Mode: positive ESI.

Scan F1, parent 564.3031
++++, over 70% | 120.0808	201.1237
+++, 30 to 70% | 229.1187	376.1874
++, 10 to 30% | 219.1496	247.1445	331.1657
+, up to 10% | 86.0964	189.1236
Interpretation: Fragments: 229.1187 C10H17N2O4+, 201.1237 C9H17N2O3+, 120.0808 C8H10N+. Likely formula C27H41N5O8 ([M+H]+, ion C27H42N5O8+). Estimated probability 0.77. Elutes at 284 s.

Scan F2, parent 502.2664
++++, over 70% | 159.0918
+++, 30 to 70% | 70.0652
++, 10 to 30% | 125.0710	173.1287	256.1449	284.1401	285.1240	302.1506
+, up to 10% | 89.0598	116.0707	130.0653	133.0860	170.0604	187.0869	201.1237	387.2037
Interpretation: Likely formula C25H35N5O6 ([M+H]+, ion C25H36N5O6+). Estimated probability 0.83. Elutes at 288 s.

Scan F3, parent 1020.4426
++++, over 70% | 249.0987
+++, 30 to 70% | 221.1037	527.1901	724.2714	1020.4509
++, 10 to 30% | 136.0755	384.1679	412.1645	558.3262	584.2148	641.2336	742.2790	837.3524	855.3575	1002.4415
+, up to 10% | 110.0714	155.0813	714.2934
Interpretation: Low-mass fragments fit 155.0813 C7H11N2O2+, 136.0755 C8H10NO+, 110.0714 C5H8N3+. Elutes at 278 s.

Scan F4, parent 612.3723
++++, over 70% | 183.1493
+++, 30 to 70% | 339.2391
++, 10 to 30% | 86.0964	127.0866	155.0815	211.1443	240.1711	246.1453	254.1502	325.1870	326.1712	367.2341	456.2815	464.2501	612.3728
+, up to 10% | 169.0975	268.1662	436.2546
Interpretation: Likely formula C28H49N7O8 ([M+H]+, ion C28H50N7O8+). Estimated probability 0.74. Elutes at 277 s.

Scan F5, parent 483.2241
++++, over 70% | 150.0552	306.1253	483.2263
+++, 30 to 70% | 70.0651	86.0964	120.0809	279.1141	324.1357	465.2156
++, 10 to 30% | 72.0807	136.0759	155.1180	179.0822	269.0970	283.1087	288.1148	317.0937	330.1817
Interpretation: Low-mass fragments fit 120.0809 C8H10N+, 86.0964 C5H12N+, 70.0651 C4H8N+. Possible markers: 120.0809 (phenylalanine immonium), 86.0964 (leucine or isoleucine immonium), 70.0651 (proline immonium). Elutes at 297 s.

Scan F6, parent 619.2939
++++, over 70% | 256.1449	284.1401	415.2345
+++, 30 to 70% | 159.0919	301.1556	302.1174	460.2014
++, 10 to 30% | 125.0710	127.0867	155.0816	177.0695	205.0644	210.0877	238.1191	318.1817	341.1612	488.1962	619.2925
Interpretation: Low-mass fragments fit 159.0919 C10H11N2+, 127.0867 C6H11N2O+, 125.0710 C6H9N2O+. Possible markers: 159.0919 (tryptophan immonium). Elutes at 290 s.

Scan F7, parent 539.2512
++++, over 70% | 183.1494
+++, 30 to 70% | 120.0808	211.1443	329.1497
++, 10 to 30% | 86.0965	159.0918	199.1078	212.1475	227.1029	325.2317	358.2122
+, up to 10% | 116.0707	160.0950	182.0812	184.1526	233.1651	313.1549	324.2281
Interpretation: Tentative composition C28H35N4O7+. Estimated probability 0.54. Elutes at 291 s.

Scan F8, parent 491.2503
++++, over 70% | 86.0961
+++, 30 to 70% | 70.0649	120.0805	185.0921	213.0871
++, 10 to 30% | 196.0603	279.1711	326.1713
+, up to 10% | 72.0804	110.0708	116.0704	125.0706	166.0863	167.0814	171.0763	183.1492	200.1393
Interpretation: Low-mass fragments fit 120.0805 C8H10N+, 86.0961 C5H12N+, 70.0649 C4H8N+. Possible markers: 120.0805 (phenylalanine immonium), 86.0961 (leucine or isoleucine immonium), 70.0649 (proline immonium). Candidate ion formulas, none certain: C24H35N4O7+ (score 0.10, explains 97%). Elutes at 277 s.

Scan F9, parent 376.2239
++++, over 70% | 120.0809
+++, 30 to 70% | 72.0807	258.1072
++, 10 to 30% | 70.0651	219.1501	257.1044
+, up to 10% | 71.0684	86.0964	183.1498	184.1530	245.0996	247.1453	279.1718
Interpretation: Likely formula C20H29N3O4 ([M+H]+, ion C20H30N3O4+). Estimated probability 0.81. Elutes at 277 s.

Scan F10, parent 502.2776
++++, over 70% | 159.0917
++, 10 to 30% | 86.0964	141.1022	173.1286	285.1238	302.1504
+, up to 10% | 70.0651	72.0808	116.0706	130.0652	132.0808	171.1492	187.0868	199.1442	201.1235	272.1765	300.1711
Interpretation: Low-mass fragments fit 173.1286 C8H17N2O2+, 159.0917 C10H11N2+, 86.0964 C5H12N+. Possible markers: 159.0917 (tryptophan immonium), 86.0964 (leucine or isoleucine immonium). Elutes at 284 s.

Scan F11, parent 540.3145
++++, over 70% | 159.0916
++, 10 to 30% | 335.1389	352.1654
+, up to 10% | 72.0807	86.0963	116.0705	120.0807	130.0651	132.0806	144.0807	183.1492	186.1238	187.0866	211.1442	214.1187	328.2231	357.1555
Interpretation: Low-mass fragments fit 159.0916 C10H11N2+, 130.0651 C9H8N+, 86.0963 C5H12N+. Possible markers: 159.0916 (tryptophan immonium). Elutes at 292 s.

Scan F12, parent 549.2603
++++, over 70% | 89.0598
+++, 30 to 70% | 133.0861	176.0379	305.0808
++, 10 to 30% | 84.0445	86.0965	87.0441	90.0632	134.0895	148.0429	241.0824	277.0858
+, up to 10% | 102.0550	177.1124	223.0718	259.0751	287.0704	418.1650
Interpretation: Low-mass fragments fit 89.0598 C4H9O2+, 87.0441 C4H7O2+, 86.0965 C5H12N+. Possible markers: 89.0598 (polyethylene glycol unit), 86.0965 (leucine or isoleucine immonium). Candidate ion formulas, none certain: C23H41N4O9S+ (score 0.24, explains 90%). Elutes at 283 s.

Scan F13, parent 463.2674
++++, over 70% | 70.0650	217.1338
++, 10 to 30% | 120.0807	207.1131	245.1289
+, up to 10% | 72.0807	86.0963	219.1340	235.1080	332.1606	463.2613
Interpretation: Tentative composition C22H35N6O5+. Estimated probability 0.79. Elutes at 276 s.

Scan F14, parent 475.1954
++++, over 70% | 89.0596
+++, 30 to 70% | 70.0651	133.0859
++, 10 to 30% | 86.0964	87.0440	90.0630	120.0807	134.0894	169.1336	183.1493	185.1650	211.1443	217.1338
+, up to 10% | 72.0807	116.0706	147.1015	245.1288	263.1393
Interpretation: Likely formula C24H28N4O5 ([M+Na]+, ion C24H28N4NaO5+). This ion alone may not settle the call. Estimated probability 0.77. Elutes at 295 s.

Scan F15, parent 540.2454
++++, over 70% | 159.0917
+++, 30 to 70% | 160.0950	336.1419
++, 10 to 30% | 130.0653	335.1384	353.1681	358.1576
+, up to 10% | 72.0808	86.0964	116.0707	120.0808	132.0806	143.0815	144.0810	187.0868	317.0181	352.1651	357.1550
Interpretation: Main product ions: 335.1384 C20H19N2O3+, 159.0917 C10H11N2+. Tentative composition C27H34N5O7+. Estimated probability 0.57. Elutes at 294 s.

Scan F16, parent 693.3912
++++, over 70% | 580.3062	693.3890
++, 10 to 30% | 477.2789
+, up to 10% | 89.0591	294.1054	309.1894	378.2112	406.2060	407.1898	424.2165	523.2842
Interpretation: Tentative composition C30H54N8NaO9+. Estimated probability 0.57. Elutes at 292 s.

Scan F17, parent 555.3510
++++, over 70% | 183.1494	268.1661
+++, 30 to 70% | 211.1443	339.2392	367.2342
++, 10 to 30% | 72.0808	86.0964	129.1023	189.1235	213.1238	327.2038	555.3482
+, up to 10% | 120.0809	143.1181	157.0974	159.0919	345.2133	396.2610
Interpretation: Likely formula C26H46N6O7 ([M+H]+, ion C26H47N6O7+). Estimated probability 0.74. Elutes at 281 s.
Candidates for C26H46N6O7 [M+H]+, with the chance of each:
- 11% CCOC(=O)CNC(=O)C(C)NC(=O)C(CC(C)C)NC(=O)CNC(=O)C(CC(C)C)NC(=O)C1CCCN1
- 6% CCC(C)C(NC(=O)C(CC(C)C)NC(=O)CNC(=O)C(NC(=O)C1CCCN1)C(C)C)C(=O)NCC(=O)O
- 5% CCC(C)C(NC(=O)CNC(=O)C(NC(=O)C1CCCN1C(=O)C(N)C(C)C)C(C)CC)C(=O)NCC(=O)O (in silico)
- 78% none of these

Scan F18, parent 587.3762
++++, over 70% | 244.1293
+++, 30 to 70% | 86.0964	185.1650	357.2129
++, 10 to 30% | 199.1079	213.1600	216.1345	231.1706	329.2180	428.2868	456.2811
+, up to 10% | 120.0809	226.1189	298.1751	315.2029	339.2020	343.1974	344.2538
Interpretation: Fragment formulas: 244.1293 C10H18N3O4+, 86.0964 C5H12N+. Tentative composition C27H51N6O8+. Estimated probability 0.57. Elutes at 292 s.
Candidates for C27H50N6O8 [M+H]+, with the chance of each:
- 7% CCC(C)C(NC(=O)CNC(=O)OC(C)(C)C)C(=O)NC(C(=O)NC(CCC(=O)OC(C)(C)C)C(=O)NN)C(C)C
- 5% CCC(C)C(NC(=O)C(C)NC(=O)C(NC(=O)C(C)N)C(C)O)C(=O)NC(CC(C)C)C(=O)NC(C(=O)O)C(C)C (in silico)
- 88% none of these

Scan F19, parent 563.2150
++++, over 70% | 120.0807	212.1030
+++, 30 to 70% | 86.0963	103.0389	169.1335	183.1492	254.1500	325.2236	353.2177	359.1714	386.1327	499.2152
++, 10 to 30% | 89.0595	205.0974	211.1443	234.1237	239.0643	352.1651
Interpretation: Low-mass fragments fit 169.1335 C9H17N2O+, 120.0807 C8H10N+, 86.0963 C5H12N+. Possible markers: 120.0807 (phenylalanine immonium), 86.0963 (leucine or isoleucine immonium). Candidate ion formulas, none certain: C24H36N4NaO8S+ (score 0.09, explains 100%). Elutes at 288 s.

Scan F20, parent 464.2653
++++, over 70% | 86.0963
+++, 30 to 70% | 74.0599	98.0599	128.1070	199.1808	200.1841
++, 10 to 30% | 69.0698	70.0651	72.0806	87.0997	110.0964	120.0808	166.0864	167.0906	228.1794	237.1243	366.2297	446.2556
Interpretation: Tentative composition C25H38NO7+. Estimated probability 0.84. Elutes at 291 s.

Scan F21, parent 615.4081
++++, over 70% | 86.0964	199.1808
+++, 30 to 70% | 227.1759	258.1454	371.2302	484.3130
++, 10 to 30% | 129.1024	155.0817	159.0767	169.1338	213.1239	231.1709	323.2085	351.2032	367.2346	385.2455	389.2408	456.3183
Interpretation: Assigned ions: 258.1454 C11H20N3O4+, 199.1808 C11H23N2O+, 86.0964 C5H12N+. Tentative composition C29H55N6O8+. Estimated probability 0.80. Elutes at 286 s.

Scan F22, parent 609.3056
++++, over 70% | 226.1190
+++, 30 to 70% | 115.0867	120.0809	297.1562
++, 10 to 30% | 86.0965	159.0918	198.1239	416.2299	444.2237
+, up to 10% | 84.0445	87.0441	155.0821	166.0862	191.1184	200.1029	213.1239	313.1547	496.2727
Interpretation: Low-mass fragments fit 159.0918 C10H11N2+, 120.0809 C8H10N+, 115.0867 C5H11N2O+. Possible markers: 159.0918 (tryptophan immonium), 120.0809 (phenylalanine immonium). Elutes at 286 s.

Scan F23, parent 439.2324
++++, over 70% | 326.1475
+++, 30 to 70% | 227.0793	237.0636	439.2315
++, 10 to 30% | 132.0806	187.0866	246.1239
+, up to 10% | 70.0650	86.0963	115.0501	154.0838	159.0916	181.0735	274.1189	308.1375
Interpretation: Likely formula C22H32N4O4 ([M+Na]+, ion C22H32N4NaO4+). This ion alone may not settle the call. Estimated probability 0.81. Elutes at 295 s.

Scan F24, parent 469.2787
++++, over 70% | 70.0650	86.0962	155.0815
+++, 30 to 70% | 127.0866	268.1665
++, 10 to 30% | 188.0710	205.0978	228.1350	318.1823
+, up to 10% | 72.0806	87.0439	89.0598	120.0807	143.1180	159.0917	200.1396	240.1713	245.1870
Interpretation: Low-mass fragments fit 155.0815 C7H11N2O2+, 86.0962 C5H12N+, 70.0650 C4H8N+. Possible markers: 86.0962 (leucine or isoleucine immonium), 70.0650 (proline immonium). Elutes at 286 s.

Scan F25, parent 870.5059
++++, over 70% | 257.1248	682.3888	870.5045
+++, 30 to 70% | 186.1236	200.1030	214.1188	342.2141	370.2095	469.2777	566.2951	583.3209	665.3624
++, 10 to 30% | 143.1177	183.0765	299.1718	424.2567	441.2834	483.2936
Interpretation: Low-mass fragments fit 143.1177 C7H15N2O+. Elutes at 287 s.

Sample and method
Species: Burkholderia
MS platform: Orbitrap ID-X
Preparation in this study: Culture extracts made by butanol extraction, XAD resin adsorption or methanol pellet extraction; non-targeted LC-MS/MS on an Orbitrap ID-X.
Genotype: empty vector control
Extract: XAD resin
Method: Orbitrap ID-X LC-MS/MS
Title: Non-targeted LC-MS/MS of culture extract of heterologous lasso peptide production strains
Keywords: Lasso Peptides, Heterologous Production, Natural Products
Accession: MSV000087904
